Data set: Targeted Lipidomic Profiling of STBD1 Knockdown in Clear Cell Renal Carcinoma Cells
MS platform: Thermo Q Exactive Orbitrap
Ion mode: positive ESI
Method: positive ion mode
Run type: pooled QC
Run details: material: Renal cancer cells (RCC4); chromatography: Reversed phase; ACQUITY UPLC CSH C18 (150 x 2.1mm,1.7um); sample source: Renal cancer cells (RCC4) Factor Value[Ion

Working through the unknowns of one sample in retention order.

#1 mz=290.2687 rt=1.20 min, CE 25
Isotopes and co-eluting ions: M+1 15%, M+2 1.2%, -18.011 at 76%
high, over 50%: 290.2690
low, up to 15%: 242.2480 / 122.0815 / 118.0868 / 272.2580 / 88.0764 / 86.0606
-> C16H36NO3+; most likely C16H35NO3 as [M+H]+. No structure assigned.
Peak formulas, by exact mass: 86.0606 C4H8NO+; 88.0764 C4H10NO+; 118.0868 C5H12NO2+; 122.0815 C4H12NO3+; 242.2480 C15H32NO+; 290.2690 C16H36NO3+ (precursor)
Chance of each structure for C16H35NO3 [M+H]+: N,N-bis(2-hydroxyethyl)dodecan-1-amine oxide, CCCCCCCCCCCC[N+]([O-])(CCO)CCO, p=0.46; other, p=0.54

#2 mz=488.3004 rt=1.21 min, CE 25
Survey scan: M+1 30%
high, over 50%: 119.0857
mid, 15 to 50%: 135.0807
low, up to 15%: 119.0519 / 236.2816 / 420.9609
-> Ion formula probably C28H42NO6+.
Peak formulas, by exact mass: 119.0857 C9H11+; 135.0807 C9H11O+

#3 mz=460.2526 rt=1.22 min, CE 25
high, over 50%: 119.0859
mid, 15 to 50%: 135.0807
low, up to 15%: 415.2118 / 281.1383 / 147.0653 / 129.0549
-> Low-mass fragments fit 135.0807 C9H11O+, 119.0859 C9H11+. Formula: undetermined. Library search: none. The spectrum may be mixed.

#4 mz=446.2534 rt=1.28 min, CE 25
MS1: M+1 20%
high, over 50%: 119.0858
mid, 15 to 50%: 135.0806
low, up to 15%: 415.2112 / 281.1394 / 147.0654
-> C25H36NO6+; most likely C25H32O6 as [M+NH4]+. No structure assigned.
Peak formulas, by exact mass: 119.0858 C9H11+; 135.0806 C9H11O+; 281.1394 C15H21O5+
Chance of each structure for C25H32O6 [M+NH4]+: Cc1ccc(C2OC(C(O)CO)C3OC(c4ccc(C)c(C)c4)OC(C)C3O2)cc1C, p=0.13; Cc1ccc(C2OC3COC(c4ccc(C(C)C)cc4)OC3C(C(O)CO)O2)cc1C, p=0.09; Cc1ccc(C2OCC3OC(c4ccc(C(C)C)cc4)OC(C(O)CO)C3O2)cc1C, p=0.05; other, p=0.73

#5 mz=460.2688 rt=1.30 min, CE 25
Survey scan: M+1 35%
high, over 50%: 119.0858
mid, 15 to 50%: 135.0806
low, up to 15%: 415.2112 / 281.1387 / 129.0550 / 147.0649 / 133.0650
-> Low-mass fragments fit 135.0806 C9H11O+, 119.0858 C9H11+. Formula: undetermined. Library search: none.

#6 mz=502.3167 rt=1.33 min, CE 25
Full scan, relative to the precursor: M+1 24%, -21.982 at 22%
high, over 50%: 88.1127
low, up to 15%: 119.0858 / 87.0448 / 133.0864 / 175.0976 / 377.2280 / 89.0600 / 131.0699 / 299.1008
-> Ion formula probably C29H44NO6+. This spectrum alone may not be enough to confirm it.
Peak formulas, by exact mass: 87.0448 C4H7O2+; 119.0858 C9H11+

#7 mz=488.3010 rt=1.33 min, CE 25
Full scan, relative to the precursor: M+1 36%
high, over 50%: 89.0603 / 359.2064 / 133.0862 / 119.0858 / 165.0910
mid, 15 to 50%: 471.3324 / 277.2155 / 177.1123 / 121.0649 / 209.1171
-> Ion formula probably C28H42NO6+.
Peak formulas, by exact mass: 119.0858 C9H11+; 121.0649 C8H9O+; 165.0910 C10H13O2+

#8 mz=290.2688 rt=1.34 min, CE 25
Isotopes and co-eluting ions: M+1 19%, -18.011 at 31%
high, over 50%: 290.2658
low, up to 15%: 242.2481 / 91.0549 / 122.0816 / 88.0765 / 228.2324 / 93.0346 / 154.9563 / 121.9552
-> Ranked ion formulas (unconfirmed): C16H36NO3+, score 0.88. Under C16H36NO3+: fragment formulas: 242.2481 C15H32NO+, 228.2324 C14H30NO+, 122.0816 C4H12NO3+, 91.0549 C7H7+, 88.0765 C4H10NO+. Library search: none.

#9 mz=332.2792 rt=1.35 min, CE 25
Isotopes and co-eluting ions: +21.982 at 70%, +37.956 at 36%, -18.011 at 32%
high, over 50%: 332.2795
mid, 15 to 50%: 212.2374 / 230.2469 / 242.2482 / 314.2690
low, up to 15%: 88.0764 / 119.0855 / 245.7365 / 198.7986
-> Ion formula probably C18H38NO4+.
Peak formulas, by exact mass: 88.0764 C4H10NO+; 119.0855 C9H11+; 212.2374 C14H30N+; 242.2482 C15H32NO+; 332.2795 C18H38NO4+ (precursor)
Chance of each structure for C18H37NO4 [M+H]+: 1-dodecyl-2-(hydroxymethyl)piperidine-3,4,5-triol, CCCCCCCCCCCCN1CC(O)C(O)C(O)C1CO, p=0.22; carboxymethyl-dodecyl-bis(2-hydroxyethyl)azanium, CCCCCCCCCCCC[N+](CCO)(CCO)CC(=O)[O-], p=0.11; CC(C)CCCCCCCCCN1CC(O)C(O)C(O)C1CO, p=0.04; other, p=0.63

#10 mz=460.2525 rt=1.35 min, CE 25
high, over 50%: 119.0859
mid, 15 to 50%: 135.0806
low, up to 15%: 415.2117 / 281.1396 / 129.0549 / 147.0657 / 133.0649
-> Low-mass fragments fit 135.0806 C9H11O+, 119.0859 C9H11+. Formula: undetermined. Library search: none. The spectrum may be mixed.

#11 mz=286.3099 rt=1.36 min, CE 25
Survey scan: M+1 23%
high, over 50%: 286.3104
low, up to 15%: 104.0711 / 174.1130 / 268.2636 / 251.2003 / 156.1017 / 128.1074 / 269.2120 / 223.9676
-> Ion formula probably C18H40NO+. A better scan would help confirm this.

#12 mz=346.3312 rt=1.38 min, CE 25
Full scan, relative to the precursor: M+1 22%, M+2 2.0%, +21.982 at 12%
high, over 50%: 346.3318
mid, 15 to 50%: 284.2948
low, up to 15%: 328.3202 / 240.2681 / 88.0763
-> The ion is C20H44NO3+.

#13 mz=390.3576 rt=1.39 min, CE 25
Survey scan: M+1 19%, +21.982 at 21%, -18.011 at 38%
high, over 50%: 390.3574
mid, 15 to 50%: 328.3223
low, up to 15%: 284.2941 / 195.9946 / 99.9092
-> Ion formula probably C22H48NO4+. This ion alone may not settle the call.

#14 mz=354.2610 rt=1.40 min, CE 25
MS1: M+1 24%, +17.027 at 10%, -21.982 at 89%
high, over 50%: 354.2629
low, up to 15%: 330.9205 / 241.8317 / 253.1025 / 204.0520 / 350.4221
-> Ion formula probably C18H37NNaO4+. This ion alone may not settle the call.

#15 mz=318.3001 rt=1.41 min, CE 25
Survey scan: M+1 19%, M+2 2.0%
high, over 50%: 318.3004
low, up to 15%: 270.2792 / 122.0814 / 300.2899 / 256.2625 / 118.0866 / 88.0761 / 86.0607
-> The ion is C18H40NO3+.

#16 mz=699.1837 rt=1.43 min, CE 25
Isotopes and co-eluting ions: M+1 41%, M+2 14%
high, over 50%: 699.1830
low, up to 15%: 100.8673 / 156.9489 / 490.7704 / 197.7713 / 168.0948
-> Ion formula probably C36H36KO12+. This ion alone may not settle the call.

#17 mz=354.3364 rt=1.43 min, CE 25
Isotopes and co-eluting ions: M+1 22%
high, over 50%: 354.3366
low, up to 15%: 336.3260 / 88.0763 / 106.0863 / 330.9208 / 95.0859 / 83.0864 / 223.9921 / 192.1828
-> The ion is C22H44NO2+.

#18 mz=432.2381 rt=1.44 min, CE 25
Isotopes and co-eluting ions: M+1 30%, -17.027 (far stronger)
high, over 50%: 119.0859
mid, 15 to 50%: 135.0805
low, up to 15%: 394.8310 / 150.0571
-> Ion formula probably C24H34NO6+.
Peak formulas, by exact mass: 119.0859 C9H11+; 135.0805 C9H11O+

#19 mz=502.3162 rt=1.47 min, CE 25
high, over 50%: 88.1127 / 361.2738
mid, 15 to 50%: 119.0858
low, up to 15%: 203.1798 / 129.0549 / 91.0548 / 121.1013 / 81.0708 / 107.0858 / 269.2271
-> Ion formula probably C29H44NO6+. This spectrum alone may not be enough to confirm it. The spectrum may be mixed.
Peak formulas, by exact mass: 81.0708 C6H9+; 91.0548 C7H7+; 107.0858 C8H11+; 119.0858 C9H11+; 121.1013 C9H13+; 129.0549 C6H9O3+; 203.1798 C15H23+; 269.2271 C20H29+

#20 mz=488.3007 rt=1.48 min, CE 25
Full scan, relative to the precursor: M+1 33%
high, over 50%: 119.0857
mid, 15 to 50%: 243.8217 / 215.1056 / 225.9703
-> Ion formula probably C28H42NO6+.
Peak formulas, by exact mass: 119.0857 C9H11+

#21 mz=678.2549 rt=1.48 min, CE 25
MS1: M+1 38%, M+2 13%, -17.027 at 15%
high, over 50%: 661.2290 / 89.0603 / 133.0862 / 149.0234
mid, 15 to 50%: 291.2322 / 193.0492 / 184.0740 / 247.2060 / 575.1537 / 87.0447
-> Ion formula probably C36H40NO12+.
Peak formulas, by exact mass: 87.0447 C4H7O2+; 89.0603 C4H9O2+; 133.0862 C6H13O3+; 149.0234 C8H5O3+; 184.0740 C9H12O4+•; 247.2060 C17H27O+; 291.2322 C19H31O2+; 661.2290 C36H37O12+
Chance of each structure for C36H36O12 [M+NH4]+: CC1(C)COC(=O)c2ccc(cc2)C(=O)OCCOC(=O)c2ccc(cc2)C(=O)OCC(C)(C)COC(=O)c2ccc(cc2)C(=O)OC1 (in silico), p=0.06; CC1(C)COC(=O)c2cccc(c2)C(=O)OCCOC(=O)c2cccc(c2)C(=O)OCC(C)(C)COC(=O)c2cccc(c2)C(=O)OC1 (in silico), p=0.05; other, p=0.89

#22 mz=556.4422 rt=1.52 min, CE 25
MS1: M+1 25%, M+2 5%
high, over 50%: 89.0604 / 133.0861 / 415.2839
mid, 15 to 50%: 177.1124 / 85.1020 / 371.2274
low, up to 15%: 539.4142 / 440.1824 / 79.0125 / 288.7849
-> [M+NH4]+ of C28H58O9; a weak lead is Octaethylene glycol monododecyl ether, CCCCCCCCCCCCOCCOCCOCCOCCOCCOCCOCCOCCO or something close to it. Class: Organooxygen compounds.
Peak formulas, by exact mass: 85.1020 C6H13+; 89.0604 C4H9O2+; 133.0861 C6H13O3+; 177.1124 C8H17O4+
Chance of each structure for C28H58O9 [M+NH4]+: Octaethylene glycol monododecyl ether, CCCCCCCCCCCCOCCOCCOCCOCCOCCOCCOCCOCCO, p=0.54; other, p=0.46

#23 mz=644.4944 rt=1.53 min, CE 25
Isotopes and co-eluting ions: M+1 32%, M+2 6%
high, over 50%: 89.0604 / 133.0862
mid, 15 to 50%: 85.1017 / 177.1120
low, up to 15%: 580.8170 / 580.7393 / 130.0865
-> [M+NH4]+ of C32H66O11; a weak lead is CCCCCCCCCCCCOCCOCCOCCOCCOCCOCCOCCOCCOCCOCCO or something close to it. Class: Organooxygen compounds.
Peak formulas, by exact mass: 85.1017 C6H13+; 89.0604 C4H9O2+; 133.0862 C6H13O3+; 177.1120 C8H17O4+
Chance of each structure for C32H66O11 [M+NH4]+: CCCCCCCCCCCCOCCOCCOCCOCCOCCOCCOCCOCCOCCOCCO, p=0.64; CC(C)CC(C)CC(CC(C)C)OCCOCCOCCOCCOCCOCCOCCOCCOCCOCCO, p=0.03; other, p=0.33

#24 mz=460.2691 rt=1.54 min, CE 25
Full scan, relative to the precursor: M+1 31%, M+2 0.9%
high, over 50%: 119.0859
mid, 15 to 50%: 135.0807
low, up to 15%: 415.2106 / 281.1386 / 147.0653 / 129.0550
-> Ranked ion formulas (unconfirmed): C26H38NO6+, score 0.89. Under C26H38NO6+: assigned ions: 135.0807 C9H11O+, 119.0859 C9H11+. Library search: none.

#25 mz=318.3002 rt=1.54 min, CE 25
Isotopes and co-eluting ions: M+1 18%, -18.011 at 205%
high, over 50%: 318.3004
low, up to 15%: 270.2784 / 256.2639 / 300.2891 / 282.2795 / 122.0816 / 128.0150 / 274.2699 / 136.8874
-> The ion is C18H40NO3+. A better scan would help confirm this.

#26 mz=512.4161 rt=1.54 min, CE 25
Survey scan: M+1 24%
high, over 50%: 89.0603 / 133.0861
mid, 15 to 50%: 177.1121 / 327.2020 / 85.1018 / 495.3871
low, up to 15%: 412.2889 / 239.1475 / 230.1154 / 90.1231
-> [M+NH4]+ of C26H54O8; a weak lead is Dodecylheptaglycol, CCCCCCCCCCCCOCCOCCOCCOCCOCCOCCOCCO or something close to it.
Peak formulas, by exact mass: 85.1018 C6H13+; 89.0603 C4H9O2+; 133.0861 C6H13O3+; 177.1121 C8H17O4+; 327.2020 C14H31O8+
Chance of each structure for C26H54O8 [M+NH4]+: Dodecylheptaglycol, CCCCCCCCCCCCOCCOCCOCCOCCOCCOCCOCCO, p=0.68; other, p=0.32

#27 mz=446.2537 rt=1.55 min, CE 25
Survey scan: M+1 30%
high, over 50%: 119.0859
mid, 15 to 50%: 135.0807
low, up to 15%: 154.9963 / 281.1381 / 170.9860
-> Ion formula probably C25H36NO6+. A better scan would help confirm this.
Peak formulas, by exact mass: 119.0859 C9H11+; 135.0807 C9H11O+
Chance of each structure for C25H32O6 [M+NH4]+: Cc1ccc(C2OC(C(O)CO)C3OC(c4ccc(C)c(C)c4)OC(C)C3O2)cc1C, p=0.29; other, p=0.71

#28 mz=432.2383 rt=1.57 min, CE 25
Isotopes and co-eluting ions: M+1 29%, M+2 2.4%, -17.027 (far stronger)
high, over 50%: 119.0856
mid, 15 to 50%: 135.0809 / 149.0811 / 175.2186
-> Ion formula probably C24H34NO6+.
Peak formulas, by exact mass: 119.0856 C9H11+; 135.0809 C9H11O+; 149.0811 C6H13O4+

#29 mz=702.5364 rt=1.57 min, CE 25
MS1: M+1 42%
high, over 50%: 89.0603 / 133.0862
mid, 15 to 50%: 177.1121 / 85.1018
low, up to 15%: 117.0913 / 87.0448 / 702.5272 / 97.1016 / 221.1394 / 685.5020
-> C35H76NO12+; most likely C35H72O12 as [M+NH4]+. No structure assigned.
Peak formulas, by exact mass: 85.1018 C6H13+; 87.0448 C4H7O2+; 89.0603 C4H9O2+; 97.1016 C7H13+; 117.0913 C6H13O2+; 133.0862 C6H13O3+; 177.1121 C8H17O4+; 221.1394 C10H21O5+
Chance of each structure for C35H72O12 [M+NH4]+: CCCCCCCCCCCCCOCCOCCOCCOCCOCCOCCOCCOCCOCCOCCOCCO, p=0.47; CC(C)CCCCCCCCCCOCCOCCOCCOCCOCCOCCOCCOCCOCCOCCOCCO, p=0.04; other, p=0.49

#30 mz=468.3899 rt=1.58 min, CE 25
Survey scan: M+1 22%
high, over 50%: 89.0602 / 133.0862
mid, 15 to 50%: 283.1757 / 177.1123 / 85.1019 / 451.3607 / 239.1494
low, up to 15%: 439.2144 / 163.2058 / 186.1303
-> C24H54NO7+; most likely C24H50O7 as [M+NH4]+. No structure assigned.
Peak formulas, by exact mass: 85.1019 C6H13+; 239.1494 C10H23O6+; 283.1757 C12H27O7+
Chance of each structure for C24H50O7 [M+NH4]+: Hexaethylene glycol monododecyl ether, CCCCCCCCCCCCOCCOCCOCCOCCOCCOCCO, p=0.32; CCCCCCCCCCC(C)OCCOCCOCCOCCOCCOCCO (in silico), p=0.05; other, p=0.63

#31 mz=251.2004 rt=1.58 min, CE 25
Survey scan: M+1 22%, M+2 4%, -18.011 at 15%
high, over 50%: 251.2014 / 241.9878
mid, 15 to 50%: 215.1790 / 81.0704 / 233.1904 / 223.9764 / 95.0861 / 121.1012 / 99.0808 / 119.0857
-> The ion is C16H27O2+.
Peak formulas, by exact mass: 81.0704 C6H9+; 95.0861 C7H11+; 99.0808 C6H11O+; 119.0857 C9H11+; 121.1012 C9H13+; 233.1904 C16H25O+; 251.2014 C16H27O2+ (precursor)

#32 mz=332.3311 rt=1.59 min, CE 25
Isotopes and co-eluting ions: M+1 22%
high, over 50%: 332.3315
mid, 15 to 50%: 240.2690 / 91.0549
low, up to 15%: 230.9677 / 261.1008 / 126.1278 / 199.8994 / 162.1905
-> [M]+ of C23H42N; a weak lead is Benzyl-dimethyl-tetradecylammonium, CCCCCCCCCCCCCC[N+](C)(C)Cc1ccccc1 or something close to it.
Peak formulas, by exact mass: 91.0549 C7H7+; 126.1278 C8H16N+; 240.2690 C16H34N+; 332.3315 C23H42N+ (precursor)
Chance of each structure: Benzyl-dimethyl-tetradecylammonium, CCCCCCCCCCCCCC[N+](C)(C)Cc1ccccc1 as [M]+, p=0.56; N-benzylhexadecan-1-amine, CCCCCCCCCCCCCCCCNCc1ccccc1 as [M+H]+, p=0.06; Piptamine(antibiotic), CCCCCCCCCCCCCCCN(C)Cc1ccccc1 as [M+H]+, p=0.05; other, p=0.33

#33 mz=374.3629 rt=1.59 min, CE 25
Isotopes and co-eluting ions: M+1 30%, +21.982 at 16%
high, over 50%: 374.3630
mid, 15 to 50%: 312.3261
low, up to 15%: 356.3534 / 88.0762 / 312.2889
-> The ion is C22H48NO3+.

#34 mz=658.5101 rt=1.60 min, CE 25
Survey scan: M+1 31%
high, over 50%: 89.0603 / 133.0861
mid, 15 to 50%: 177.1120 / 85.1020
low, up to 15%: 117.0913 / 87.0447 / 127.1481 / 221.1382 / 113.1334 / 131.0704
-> [M+NH4]+ of C33H68O11; a weak lead is C13-Alcohol-10-ethoxylate, CCCCCCCCCCCCCOCCOCCOCCOCCOCCOCCOCCOCCOCCOCCO or something close to it. Class: Organooxygen compounds.
Peak formulas, by exact mass: 85.1020 C6H13+; 87.0447 C4H7O2+; 89.0603 C4H9O2+; 113.1334 C8H17+; 117.0913 C6H13O2+; 127.1481 C9H19+; 131.0704 C6H11O3+; 133.0861 C6H13O3+; 177.1120 C8H17O4+
Chance of each structure for C33H68O11 [M+NH4]+: C13-Alcohol-10-ethoxylate, CCCCCCCCCCCCCOCCOCCOCCOCCOCCOCCOCCOCCOCCOCCO, p=0.41; CC(C)CCCCCCCCCCOCCOCCOCCOCCOCCOCCOCCOCCOCCOCCO, p=0.05; other, p=0.54
